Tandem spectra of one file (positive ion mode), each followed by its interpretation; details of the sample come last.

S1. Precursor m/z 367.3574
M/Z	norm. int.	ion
57.0704	239	C4H9+
69.0702	149	C5H9+
71.0858	238	C5H11+
81.0702	189	C6H9+
83.0855	75	C6H11+
95.0855	192	C7H11+
97.1011	169	C7H13+
123.1168	91	C9H15+
256.2635	90
326.3412	999
Interpretation: Ion formula probably C24H47O2+. It comes off at 530 s.

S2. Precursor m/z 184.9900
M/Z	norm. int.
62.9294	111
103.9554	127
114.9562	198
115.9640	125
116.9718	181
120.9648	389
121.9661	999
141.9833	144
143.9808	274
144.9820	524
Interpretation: Likely inorganic or metal-containing ion. It comes off at 556 s.

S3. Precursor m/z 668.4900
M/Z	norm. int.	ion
57.0340	105	C3H5O+
59.0496	999	C3H7O+
89.0596	50	C4H9O2+
99.0806	44	C6H11O+
101.0597	30
115.0753	53	C6H11O2+
117.0907	197	C6H13O2+
175.1331	38
233.1736	26
432.0359	29
Interpretation: Ion formula probably C34H70NO11+. It comes off at 567 s.

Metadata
Sample origin: Mus musculus
Acquired on: Q Exactive
Material: serum
Treatment: sleep deprivation
Method: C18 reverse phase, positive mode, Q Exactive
Strain: C57BL/6N
Extract: methanol-water (4:1)
Dataset: ONR Primary - plasma
Tags: sleep, GNPS, plasma, metabolomics
